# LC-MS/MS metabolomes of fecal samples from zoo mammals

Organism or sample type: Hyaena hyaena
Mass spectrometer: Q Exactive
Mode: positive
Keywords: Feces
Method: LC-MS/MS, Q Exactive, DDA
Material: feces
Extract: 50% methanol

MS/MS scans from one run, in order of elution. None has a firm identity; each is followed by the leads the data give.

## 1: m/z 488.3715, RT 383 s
  [81.0700:38]
  [86.0964:471] C5H12N+
  [95.0853:25]
  [96.9220:23]
  [105.0704:26]
  [107.0854:37]
  [121.1012:35]
  [132.1019:999] C6H14NO2+
  [133.1015:21]
  [135.1167:39]
  [145.1011:21]
  [147.1170:63] C11H15+
  [149.1320:21]
  [159.1167:37]
  [161.1330:27]
  [173.1326:23]
  [175.1484:21]
  [177.1270:28]
  [187.1481:33]
  [189.1633:22]
  [201.1639:126] C15H21+
  [203.1425:22]
  [211.1483:21]
  [213.1639:32]
  [214.1437:121] C11H20NO3+
  [215.1797:91] C16H23+
  [217.1596:35]
  [227.1793:61] C17H23+
  [229.1953:32]
  [231.1741:26]
  [243.1740:32]
  [321.2576:327]
  [339.2676:345] C24H35O+ (C6H15NO3 lost)
  [424.3586:30]
  [447.1906:22]
  [470.3641:223] C30H48NO3+ (H2O lost)
-> [M+H-H2O]+ of C30H51NO5; a weak lead is leucinodeoxycholic acid, CC(C)CC(NC(=O)CCC(C)C1CCC2C3CCC4CC(O)CCC4(C)C3CC(O)C12C)C(=O)O or something close to it. Likely class: Steroids and steroid derivatives. Confidence 0.51.

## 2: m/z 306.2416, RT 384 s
  [67.0695:16]
  [70.9308:18]
  [81.0702:16] C6H9+
  [109.1012:21] C8H13+ (C11H19NO2 lost)
  [118.8640:18]
  [121.1010:18] C9H13+ (C10H19NO2 lost)
  [145.1014:19] C11H13+ (C8H19NO2 lost)
  [147.1153:20]
  [159.1172:23] C12H15+ (C7H17NO2 lost)
  [180.1020:32] C10H14NO2+ (C9H18 lost)
  [218.9105:31]
  [255.2107:128]
  [270.2220:33] C19H28N+ (2 H2O lost)
  [288.2317:112] C19H30NO+ (H2O lost)
  [306.2420:999] C19H32NO2+ precursor
-> Ion formula C19H32NO2+; adduct and structure open. Likely class: Steroids and steroid derivatives. Confidence 0.99.

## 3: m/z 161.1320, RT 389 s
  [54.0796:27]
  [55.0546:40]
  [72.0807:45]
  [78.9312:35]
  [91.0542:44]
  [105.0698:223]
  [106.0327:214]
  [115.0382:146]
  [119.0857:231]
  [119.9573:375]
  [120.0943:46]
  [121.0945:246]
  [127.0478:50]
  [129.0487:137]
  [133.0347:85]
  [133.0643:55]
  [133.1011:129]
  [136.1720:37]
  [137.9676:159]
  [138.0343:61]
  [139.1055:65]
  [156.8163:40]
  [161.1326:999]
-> Ion formula C12H17+; adduct and structure open. This scan alone may not settle the call.

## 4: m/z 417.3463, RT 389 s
  [81.0700:27]
  [95.0856:29]
  [100.0756:55] C5H10NO+
  [109.1013:33]
  [114.0915:34]
  [119.0856:59] C9H11+
  [120.0889:21]
  [121.1013:34]
  [135.1169:67] C10H15+
  [147.1166:29]
  [149.1327:62] C11H17+
  [159.1168:25]
  [161.1324:27]
  [163.1480:47] C12H19+
  [175.1481:27]
  [177.1276:52] C12H17O+
  [177.1635:29]
  [189.1636:34]
  [191.1433:48] C13H19O+
  [194.1540:32]
  [201.1643:23]
  [203.1791:30]
  [213.1637:28]
  [215.1796:23]
  [217.1948:29]
  [219.1743:25]
  [227.1803:27]
  [231.1740:26]
  [236.2008:21]
  [245.1902:22]
  [262.2166:25]
  [323.2730:173] C24H35+ (C2H10N2O2 lost)
  [341.2836:185] C24H37O+ (C2H8N2O lost)
  [358.3102:166] C24H40NO+ (C2H5NO lost)
  [376.3207:999] C24H42NO2+ (C2H3N lost)
  [417.3427:25] C26H45N2O2+ precursor
-> Ion formula probably C26H45N2O2+. Confidence 0.56.

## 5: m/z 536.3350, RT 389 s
  [120.0809:528] C8H10N+
  [145.1011:98] C11H13+
  [147.1168:357] C11H15+
  [159.1158:28]
  [161.1321:36]
  [165.1280:90] C11H17O+
  [166.0864:999] C9H12NO2+
  [186.0922:23]
  [197.1330:24]
  [199.1493:40]
  [199.9392:21]
  [211.1476:24]
  [213.1637:42] C16H21+
  [243.1383:24]
  [245.1521:24]
  [257.1567:22]
  [307.2416:152] C23H31+
  [319.1707:21]
  [325.2526:994] C23H33O+
  [335.2363:149] C24H31O+
  [336.2010:23]
  [353.2456:241]
  [355.2625:41] C24H35O2+ (C9H11NO3 lost)
  [366.3245:31]
  [371.2592:195] C24H35O3+ (C9H11NO2 lost)
  [384.3326:36]
  [426.1882:23]
  [428.1991:46]
  [444.2064:29]
  [445.2020:98]
  [453.2001:32]
  [490.3333:23]
-> Likely formula C33H45NO5 ([M+H]+, ion C33H46NO5+). Likely class: Steroids and steroid derivatives. Confidence 0.83.

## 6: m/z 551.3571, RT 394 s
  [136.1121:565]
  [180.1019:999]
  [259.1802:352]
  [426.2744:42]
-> Low-mass fragments fit 136.1121 C9H14N+. Formula candidates: C32H47N4O4+ (96% of fragment height). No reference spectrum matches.

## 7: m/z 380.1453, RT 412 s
  [173.0447:192] C7H9O5+
  [174.0523:33]
  [222.0916:77] C15H12NO+ (C5H11NaO4 lost)
  [229.0833:134] C12H14NaO3+ (C8H9NO2 lost)
  [244.0735:31]
  [254.1171:218] C16H16NO2+ (C4H7NaO3 lost)
  [276.0992:999] C16H15NNaO2+ (C4H8O3 lost)
  [286.9637:33]
  [316.9741:27]
  [380.1468:246] C20H23NNaO5+ precursor
-> Ion formula probably C20H23NNaO5+. Confidence 0.83.

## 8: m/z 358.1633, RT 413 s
  [81.0698:136] C6H9+
  [95.0855:180] C7H11+
  [100.0755:89] C5H10NO+
  [105.0699:498] C8H9+
  [107.0855:91] C8H11+
  [109.1011:162] C8H13+
  [119.0855:72] C9H11+
  [120.0445:487] C7H6NO+
  [121.1013:148] C9H13+
  [133.0648:999] C9H9O+
  [133.1011:107] C10H13+
  [135.1169:262] C10H15+
  [147.1168:142] C11H15+
  [149.1323:206] C11H17+
  [152.0706:192] C8H10NO2+
  [159.1171:73] C12H15+ (C8H9NO5 lost)
  [161.1325:140] C12H17+ (C8H7NO5 lost)
  [163.1479:156] C12H19+ (C8H5NO5 lost)
  [173.1324:60] C13H17+ (C7H7NO5 lost)
  [175.1483:116] C13H19+ (C7H5NO5 lost)
  [177.1274:146] C12H17O+ (C8H7NO4 lost)
  [177.1633:85]
  [187.1480:71] C14H19+ (C6H5NO5 lost)
  [189.1634:113] C14H21+ (C6H3NO5 lost)
  [191.1429:84] C13H19O+ (C7H5NO4 lost)
  [194.1536:61] C12H20NO+ (C8H4O4 lost)
  [201.1638:65] C15H21+ (C5H3NO5 lost)
  [203.1793:67]
  [215.1794:115]
  [217.1953:68]
  [221.1540:67] C14H21O2+ (C6H3NO3 lost)
  [247.1690:95]
  [261.1850:62]
  [275.2003:54]
  [323.2730:403]
  [341.2838:434]
-> Ion formula probably C20H24NO5+. Confidence 0.74.

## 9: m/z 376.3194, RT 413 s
  [81.0699:185] C6H9+
  [95.0855:255] C7H11+
  [100.0756:281] C5H10NO+
  [107.0857:132] C8H11+
  [109.1011:225] C8H13+
  [121.1011:281] C9H13+
  [135.1167:410] C10H15+
  [147.1170:141] C11H15+
  [149.1324:348] C11H17+
  [151.1113:99] C10H15O+
  [159.1167:169] C12H15+
  [161.1326:182] C12H17+
  [163.1115:116] C11H15O+
  [163.1479:319] C12H19+
  [168.1384:110] C10H18NO+
  [173.1328:118] C13H17+
  [175.1483:134] C13H19+
  [177.1275:422] C12H17O+ (C12H25NO lost)
  [177.1635:196] C13H21+ (C11H21NO2 lost)
  [187.1484:188] C14H19+ (C10H23NO2 lost)
  [189.1637:197] C14H21+ (C10H21NO2 lost)
  [191.1427:197] C13H19O+ (C11H23NO lost)
  [194.1541:108] C12H20NO+ (C12H22O lost)
  [201.1635:104] C15H21+ (C9H21NO2 lost)
  [203.1792:148] C15H23+ (C9H19NO2 lost)
  [205.1586:128] C14H21O+ (C10H21NO lost)
  [213.1639:158]
  [215.1793:96] C16H23+ (C8H19NO2 lost)
  [217.1942:107] C16H25+ (C8H17NO2 lost)
  [227.1791:158]
  [231.1746:111] C16H23O+ (C8H19NO lost)
  [241.1944:94]
  [245.1902:95] C17H25O+ (C7H17NO lost)
  [323.2730:999] C24H35+ (2 H2O + NH3 lost)
  [341.2834:714] C24H37O+ (H2O + NH3 lost)
  [358.3099:641] C24H40NO+ (H2O lost)
-> [M+H]+ of C24H41NO2; a weak lead is CC(CCC(N)=O)C1CCC2C3CCC4CC(O)CCC4(C)C3CCC12C or something close to it. Confidence 0.52.
Structure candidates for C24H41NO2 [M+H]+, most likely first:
CC(CCC(N)=O)C1CCC2C3CCC4CC(O)CCC4(C)C3CCC12C, p=0.36
CC(CCC(N)=O)C1CCC2C3C(O)CC4CCCCC4(C)C3CCC12C, p=0.13
none of these, p=0.51

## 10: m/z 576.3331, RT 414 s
  [106.0650:330] C7H8N+
  [126.0913:205] C7H12NO+
  [134.0600:131] C8H8NO+
  [152.0706:281] C8H10NO2+
  [170.0807:104] C8H12NO3+
  [186.0579:27]
  [303.2312:22]
  [355.2623:71] C24H35O2+
  [387.2332:71]
  [504.2949:26]
  [522.3038:21]
  [540.3142:143] C32H46NO4S+ (2 H2O lost)
  [558.3244:999] C32H48NO5S+ (H2O lost)
  [576.3358:197] C32H50NO6S+ precursor
-> Ion formula probably C32H50NO6S+. Confidence 0.74.

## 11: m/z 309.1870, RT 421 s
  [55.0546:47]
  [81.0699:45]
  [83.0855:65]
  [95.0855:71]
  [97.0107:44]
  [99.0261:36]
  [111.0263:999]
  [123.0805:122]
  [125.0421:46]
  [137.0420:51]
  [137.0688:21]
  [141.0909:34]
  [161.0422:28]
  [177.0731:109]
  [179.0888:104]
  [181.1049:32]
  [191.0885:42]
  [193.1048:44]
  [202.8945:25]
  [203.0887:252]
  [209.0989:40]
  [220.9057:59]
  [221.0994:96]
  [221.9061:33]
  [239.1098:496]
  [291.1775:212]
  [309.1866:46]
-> Precursor loses H2O to 291.1775. Formula candidates: C18H29O2S+ (89% of fragment height). Assuming C18H29O2S+: fragments: 291.1775 C18H27OS+, 239.1098 C13H19O2S+, 221.0994 C13H17OS+, 209.0989 C12H17OS+, 193.1048 C12H17S+, 191.0885 C12H15S+, 179.0888 C11H15S+, 177.0731 C11H13S+, 137.0420 C8H9S+, 125.0421 C7H9S+, 123.0805 C8H11O+, 111.0263 C6H7S+, 97.0107 C5H5S+, 95.0855 C7H11+, 83.0855 C6H11+, 81.0699 C6H9+, 55.0546 C4H7+. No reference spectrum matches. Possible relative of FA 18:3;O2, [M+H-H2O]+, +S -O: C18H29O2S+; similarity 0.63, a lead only.

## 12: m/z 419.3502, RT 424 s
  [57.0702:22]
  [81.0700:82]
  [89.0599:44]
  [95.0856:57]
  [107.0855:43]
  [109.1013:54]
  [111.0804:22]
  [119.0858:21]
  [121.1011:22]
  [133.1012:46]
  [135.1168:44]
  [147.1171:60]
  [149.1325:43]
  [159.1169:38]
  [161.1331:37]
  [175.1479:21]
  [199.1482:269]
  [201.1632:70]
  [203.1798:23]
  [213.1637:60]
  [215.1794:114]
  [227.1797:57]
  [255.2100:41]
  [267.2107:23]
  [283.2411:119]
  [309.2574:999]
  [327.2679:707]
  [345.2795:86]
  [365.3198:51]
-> Ion formula probably C27H47O3+. Some main peaks are unassigned, so the spectrum may be mixed.

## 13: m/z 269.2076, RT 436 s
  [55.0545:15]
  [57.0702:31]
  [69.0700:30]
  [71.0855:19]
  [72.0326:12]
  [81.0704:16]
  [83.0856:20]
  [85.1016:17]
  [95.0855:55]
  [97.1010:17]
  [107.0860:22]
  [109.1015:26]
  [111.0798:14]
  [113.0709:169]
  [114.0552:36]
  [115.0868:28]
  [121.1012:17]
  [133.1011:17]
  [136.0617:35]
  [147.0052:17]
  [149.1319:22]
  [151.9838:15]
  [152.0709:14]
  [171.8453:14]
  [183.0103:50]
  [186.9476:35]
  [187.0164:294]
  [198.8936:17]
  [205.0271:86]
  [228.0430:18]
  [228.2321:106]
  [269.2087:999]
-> Low-mass fragments fit 85.1016 C6H13+, 71.0855 C5H11+, 69.0700 C5H9+, 57.0702 C4H9+, 55.0545 C4H7+. No confident formula. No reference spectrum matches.

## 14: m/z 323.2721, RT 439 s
  [69.0701:73] C5H9+
  [81.0698:96] C6H9+
  [83.0855:71] C6H11+
  [93.0700:43] C7H9+
  [95.0854:108] C7H11+
  [97.1012:66] C7H13+
  [105.0699:55] C8H9+
  [107.0854:48] C8H11+
  [109.1014:97] C8H13+
  [119.0856:54] C9H11+
  [121.1011:74] C9H13+
  [123.1169:65] C9H15+
  [133.1011:67] C10H13+ (C14H22 lost)
  [135.1169:91] C10H15+ (C14H20 lost)
  [145.1012:58] C11H13+ (C13H22 lost)
  [147.1170:84] C11H15+ (C13H20 lost)
  [149.1325:73] C11H17+ (C13H18 lost)
  [159.1173:80] C12H15+ (C12H20 lost)
  [161.1324:83] C12H17+ (C12H18 lost)
  [173.1322:49] C13H17+ (C11H18 lost)
  [175.1482:65] C13H19+ (C11H16 lost)
  [187.1482:84] C14H19+ (C10H16 lost)
  [189.1638:43] C14H21+ (C10H14 lost)
  [199.1480:44] C15H19+ (C9H16 lost)
  [201.1642:44] C15H21+ (C9H14 lost)
  [213.1637:168] C16H21+ (C8H14 lost)
  [215.1792:45] C16H23+ (C8H12 lost)
  [227.1796:113] C17H23+ (C7H12 lost)
  [229.1949:60] C17H25+ (C7H10 lost)
  [231.8990:39]
  [241.1950:57] C18H25+ (C6H10 lost)
  [245.2264:63] C18H29+ (C6H6 lost)
  [259.0629:77]
  [259.8973:43]
  [267.2110:37] C20H27+ (C4H8 lost)
  [323.2732:999] C24H35+ precursor
-> Ion formula probably C24H35+. Confidence 0.88.

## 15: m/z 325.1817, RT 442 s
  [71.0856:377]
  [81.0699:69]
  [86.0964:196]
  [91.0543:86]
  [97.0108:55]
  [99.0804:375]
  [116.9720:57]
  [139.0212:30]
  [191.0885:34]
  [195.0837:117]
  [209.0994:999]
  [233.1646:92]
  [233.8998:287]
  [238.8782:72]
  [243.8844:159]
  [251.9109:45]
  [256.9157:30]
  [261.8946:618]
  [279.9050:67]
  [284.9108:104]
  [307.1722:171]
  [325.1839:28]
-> Precursor loses H2O to 307.1722. Low-mass fragments fit 99.0804 C6H11O+, 91.0543 C7H7+, 86.0964 C5H12N+, 81.0699 C6H9+, 71.0856 C5H11+. Often a marker: 86.0964 (leucine or isoleucine immonium); isomers are possible. No confident formula. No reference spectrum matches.

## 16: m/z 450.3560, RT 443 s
  [213.1635:58] C16H21+
  [227.1794:50] C17H23+
  [241.1948:55] C18H25+
  [255.2099:48]
  [303.2315:55] C20H31O2+ (C7H17NO2 lost)
  [397.3097:999] C27H41O2+ (2 H2O + NH3 lost)
  [409.1966:33]
  [415.3206:230] C27H43O3+ (H2O + NH3 lost)
-> Likely formula C27H44O4 ([M+NH4]+, ion C27H48NO4+). Confidence 0.85.
Structure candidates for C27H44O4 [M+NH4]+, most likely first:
3beta,7alpha-Dihydroxy-5-cholestenoate, CC(CCCC(C)C1CCC2C3C(O)C=C4CC(O)CCC4(C)C3CCC12C)C(=O)O, p=0.17
CC(CCCC(C)C1CCC2C3=CCC4CC(O)CCC4(C)C3CC(O)C21C)C(=O)O (in silico), p=0.03
none of these, p=0.80
